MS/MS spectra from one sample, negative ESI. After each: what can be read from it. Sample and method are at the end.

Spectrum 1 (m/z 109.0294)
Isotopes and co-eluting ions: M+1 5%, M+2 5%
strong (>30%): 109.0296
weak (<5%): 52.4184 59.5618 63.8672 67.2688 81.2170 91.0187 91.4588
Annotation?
The ion is C6H5O2-. A better scan would help confirm this. Elutes at 2.5 min. Energy setting: 60.

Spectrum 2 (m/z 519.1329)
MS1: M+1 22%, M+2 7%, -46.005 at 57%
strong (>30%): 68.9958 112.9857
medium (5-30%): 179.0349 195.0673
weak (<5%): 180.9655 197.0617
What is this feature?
Ion formula probably C19H28NaO15-. This ion alone may not settle the call. (p = 0.76). Elutes at 3.2 min. Energy setting: 60.
Fragment ions: m/z 68.9958 CH2NaO2-; m/z 112.9857 C2H2NaO4-; m/z 179.0349 C9H7O4-; m/z 195.0673 C10H11O4-; m/z 197.0617 C13H9O2-

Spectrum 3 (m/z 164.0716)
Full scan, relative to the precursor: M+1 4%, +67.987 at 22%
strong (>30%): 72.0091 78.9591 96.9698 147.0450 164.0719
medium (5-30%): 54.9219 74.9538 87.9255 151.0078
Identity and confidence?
The ion is C9H10NO2-. Some main peaks are unassigned, so the spectrum may be mixed. Elutes at 2.3 min. Energy setting: 60.

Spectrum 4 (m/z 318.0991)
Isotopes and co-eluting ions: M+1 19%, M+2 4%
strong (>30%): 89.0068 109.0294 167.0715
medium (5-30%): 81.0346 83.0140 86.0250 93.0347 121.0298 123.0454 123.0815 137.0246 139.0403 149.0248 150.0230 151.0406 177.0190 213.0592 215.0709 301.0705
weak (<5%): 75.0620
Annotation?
C16H16NO6-; most likely C16H17NO6 as [M-H]-. No structure assigned. (p = 0.82). Elutes at 3.3 min. Energy setting: 60.
Fragment ions: m/z 81.0346 C5H5O-; m/z 83.0140 C4H3O2-; m/z 86.0250 C3H4NO2-; m/z 93.0347 C6H5O-; m/z 109.0294 C6H5O2-; m/z 121.0298 C7H5O2-; m/z 123.0454 C7H7O2-; m/z 123.0815 C8H11O-; m/z 137.0246 C7H5O3-; m/z 139.0403 C7H7O3-; m/z 149.0248 C8H5O3-; m/z 151.0406 C8H7O3-; m/z 167.0715 C9H11O3-; m/z 177.0190 C9H5O4-; m/z 215.0709 C13H11O3-

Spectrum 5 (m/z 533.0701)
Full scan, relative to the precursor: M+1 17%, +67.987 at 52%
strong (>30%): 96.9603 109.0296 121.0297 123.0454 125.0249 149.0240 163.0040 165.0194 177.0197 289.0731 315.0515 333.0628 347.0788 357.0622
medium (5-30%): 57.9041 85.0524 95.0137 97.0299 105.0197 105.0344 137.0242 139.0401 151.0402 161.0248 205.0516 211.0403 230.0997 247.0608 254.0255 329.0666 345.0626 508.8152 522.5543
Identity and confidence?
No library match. No confident formula. Low-mass fragments fit 139.0401 C7H7O3-, 137.0242 C7H5O3-, 125.0249 C6H5O3-, 123.0454 C7H7O2-, 109.0296 C6H5O2-, 105.0344 C7H5O-, 105.0197 C3H5O4-, 97.0299 C5H5O2-, 95.0137 C5H3O2-. Possible markers: 137.0242 (hydroxybenzoate). Elutes at 3.5 min. Energy setting: 60.

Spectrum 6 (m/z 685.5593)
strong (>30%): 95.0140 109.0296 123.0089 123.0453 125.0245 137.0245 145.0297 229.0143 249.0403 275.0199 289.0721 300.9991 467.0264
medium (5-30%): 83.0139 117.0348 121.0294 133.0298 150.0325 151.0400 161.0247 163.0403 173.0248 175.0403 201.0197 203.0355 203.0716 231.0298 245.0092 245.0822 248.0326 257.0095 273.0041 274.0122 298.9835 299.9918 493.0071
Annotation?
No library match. No confident formula. Low-mass fragments fit 125.0245 C6H5O3-, 123.0453 C7H7O2-, 109.0296 C6H5O2-, 95.0140 C5H3O2-, 83.0139 C4H3O2-. Elutes at 1.4 min. Energy setting: 60.

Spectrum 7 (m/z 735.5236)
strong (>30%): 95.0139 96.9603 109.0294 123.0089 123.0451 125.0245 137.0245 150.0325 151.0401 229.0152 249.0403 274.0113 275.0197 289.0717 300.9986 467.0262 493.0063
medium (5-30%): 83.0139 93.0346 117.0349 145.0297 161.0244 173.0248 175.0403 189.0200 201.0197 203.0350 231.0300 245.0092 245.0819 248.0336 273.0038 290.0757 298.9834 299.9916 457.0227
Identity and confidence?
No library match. No confident formula. Low-mass fragments fit 125.0245 C6H5O3-, 123.0451 C7H7O2-, 109.0294 C6H5O2-, 95.0139 C5H3O2-, 93.0346 C6H5O-, 83.0139 C4H3O2-. Possible markers: 93.0346 (phenolate). The spectrum may be mixed. Elutes at 1.4 min. Energy setting: 60.

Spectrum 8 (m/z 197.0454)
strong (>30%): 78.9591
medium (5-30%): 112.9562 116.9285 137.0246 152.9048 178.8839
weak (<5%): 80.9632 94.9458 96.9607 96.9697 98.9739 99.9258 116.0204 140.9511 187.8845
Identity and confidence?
The ion is C9H9O5-. This ion alone may not settle the call. Some main peaks are unassigned, so the spectrum may be mixed. The spectrum may be mixed. Elutes at 1.6 min. Energy setting: 60.

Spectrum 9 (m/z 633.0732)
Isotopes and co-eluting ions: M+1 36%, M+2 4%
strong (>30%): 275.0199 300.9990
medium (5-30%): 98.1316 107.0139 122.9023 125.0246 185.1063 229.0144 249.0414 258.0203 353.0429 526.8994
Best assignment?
Likely Corilagin, O=C(OC1OC2COC(=O)c3cc(O)c(O)c(O)c3-c3c(cc(O)c(O)c3O)C(=O)OC(C2O)C1O)c1cc(O)c(O)c(O)c1 or a close isomer (C27H22O18, [M-H]-). Likely class: Tannins. (p = 0.88). Elutes at 1.2 min. Energy setting: 60.
Structure candidates for C27H22O18 [M-H]-, most likely first: 39% Corilagin, O=C(OC1OC2COC(=O)c3cc(O)c(O)c(O)c3-c3c(cc(O)c(O)c3O)C(=O)OC(C2O)C1O)c1cc(O)c(O)c(O)c1; 12% Strictinin, O=C(OC1OC2COC(=O)c3cc(O)c(O)c(O)c3-c3c(cc(O)c(O)c3O)C(=O)OC2C(O)C1O)c1cc(O)c(O)c(O)c1; 4% Hippomannin A, O=CC(OC(=O)c1cc(O)c(O)c(O)c1)C(O)C1OC(=O)c2cc(O)c(O)c(O)c2-c2c(cc(O)c(O)c2O)C(=O)OCC1O; 45% something else
Fragment ions: m/z 125.0246 C6H5O3-; m/z 249.0414 C12H9O6-; m/z 275.0199 C13H7O7-

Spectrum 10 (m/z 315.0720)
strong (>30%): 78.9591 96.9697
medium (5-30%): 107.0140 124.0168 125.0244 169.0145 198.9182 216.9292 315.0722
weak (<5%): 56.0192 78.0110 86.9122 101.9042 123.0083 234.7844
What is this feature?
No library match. No confident formula. Low-mass fragments fit 125.0244 C6H5O3-. The spectrum may be mixed. Elutes at 1.9 min. Energy setting: 60.

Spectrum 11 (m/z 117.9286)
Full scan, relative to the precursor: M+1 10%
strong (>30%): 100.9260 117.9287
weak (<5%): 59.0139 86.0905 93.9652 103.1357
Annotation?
Likely inorganic or metal-containing ion. (p = 0.65). Elutes at 2.1 min. Energy setting: 60.

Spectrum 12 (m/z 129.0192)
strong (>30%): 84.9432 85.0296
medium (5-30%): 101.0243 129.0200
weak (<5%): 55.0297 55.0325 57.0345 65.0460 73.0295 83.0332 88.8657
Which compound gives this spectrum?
C5H5O4-; most likely C5H6O4 as [M-H]-. No structure assigned. Some main peaks are unassigned, so the spectrum may be mixed. The spectrum may be mixed. Elutes at 0.9 min. Energy setting: 60.

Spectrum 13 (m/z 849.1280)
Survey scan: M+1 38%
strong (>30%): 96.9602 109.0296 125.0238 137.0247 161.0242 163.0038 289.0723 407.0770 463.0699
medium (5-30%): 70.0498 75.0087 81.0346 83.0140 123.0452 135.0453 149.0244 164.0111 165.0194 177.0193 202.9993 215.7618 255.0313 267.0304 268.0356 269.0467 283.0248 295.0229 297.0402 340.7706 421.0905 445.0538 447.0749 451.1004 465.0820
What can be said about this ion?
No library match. No confident formula. Low-mass fragments fit 123.0452 C7H7O2-, 109.0296 C6H5O2-, 83.0140 C4H3O2-, 81.0346 C5H5O-, 75.0087 C2H3O3-. Elutes at 3.5 min. Energy setting: 60.

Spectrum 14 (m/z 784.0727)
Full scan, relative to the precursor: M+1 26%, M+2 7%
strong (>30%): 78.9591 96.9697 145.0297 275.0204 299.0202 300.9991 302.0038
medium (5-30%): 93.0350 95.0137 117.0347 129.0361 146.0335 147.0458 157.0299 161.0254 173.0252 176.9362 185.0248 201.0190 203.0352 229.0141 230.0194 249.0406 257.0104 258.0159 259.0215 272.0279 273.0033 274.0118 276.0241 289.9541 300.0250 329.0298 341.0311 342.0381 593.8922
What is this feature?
C34H23O22-; most likely C34H24O22 as [M-H]-. No structure assigned. What was isolated is the M+1 isotope of that ion. (p = 0.78). Elutes at 1.4 min. Energy setting: 60.

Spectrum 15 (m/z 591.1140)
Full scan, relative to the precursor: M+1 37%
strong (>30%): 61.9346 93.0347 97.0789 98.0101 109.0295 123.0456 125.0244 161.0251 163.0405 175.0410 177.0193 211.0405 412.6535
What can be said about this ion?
C30H23O13-; most likely C30H24O13 as [M-H]-. No structure assigned. Likely class: Flavonoids. (p = 0.76). Elutes at 3.0 min. Energy setting: 60.
Structure candidates for C30H24O13 [M-H]-, most likely first: 25% O=C1c2c(cc(O)c(C3c4c(O)cc(O)cc4OC(c4ccc(O)c(O)c4)C3O)c2O)OC(c2ccc(O)c(O)c2)C1O; 14% Oc1cc(O)c2c(c1)OC1(c3cc(O)c(O)c(O)c3)Oc3cc4c(c(O)c3C2C1O)CC(O)C(c1ccc(O)c(O)c1)O4; 7% Oc1cc(O)c2c(c1)OC1(c3ccc(O)c(O)c3)OC1C2c1c(O)c(O)c(O)c2c1OC(c1ccc(O)c(O)c1)C(O)C2; 5% O=C1c2c(O)cc(O)c(C3c4c(O)cc(O)cc4OC(c4ccc(O)c(O)c4)C3O)c2OC(c2ccc(O)c(O)c2)C1O; 49% something else
Fragment ions: m/z 93.0347 C6H5O-; m/z 109.0295 C6H5O2-; m/z 123.0456 C7H7O2-; m/z 125.0244 C6H5O3-; m/z 161.0251 C9H5O3-; m/z 163.0405 C9H7O3-; m/z 175.0410 C10H7O3-; m/z 177.0193 C9H5O4-; m/z 211.0405 C13H7O3-

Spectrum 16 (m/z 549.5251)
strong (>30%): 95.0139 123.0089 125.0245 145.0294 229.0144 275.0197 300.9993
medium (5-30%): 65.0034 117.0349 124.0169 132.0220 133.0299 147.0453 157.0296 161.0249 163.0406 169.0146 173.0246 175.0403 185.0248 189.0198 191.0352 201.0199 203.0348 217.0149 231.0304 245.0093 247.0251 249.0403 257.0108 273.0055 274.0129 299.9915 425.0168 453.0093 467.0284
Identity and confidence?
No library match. No confident formula. Low-mass fragments fit 125.0245 C6H5O3-, 95.0139 C5H3O2-. Elutes at 1.3 min. Energy setting: 60.

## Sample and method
Source: Quercus ilex
Acquired on: Thermo Q Exactive Orbitrap
Study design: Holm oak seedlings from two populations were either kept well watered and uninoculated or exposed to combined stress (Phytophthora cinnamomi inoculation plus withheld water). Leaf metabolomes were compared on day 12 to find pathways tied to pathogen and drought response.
Method: negative mode
Treatment: combined stress (P. cinnamomi inoculation plus drought)
Time: day 12
Material: leaf
Sample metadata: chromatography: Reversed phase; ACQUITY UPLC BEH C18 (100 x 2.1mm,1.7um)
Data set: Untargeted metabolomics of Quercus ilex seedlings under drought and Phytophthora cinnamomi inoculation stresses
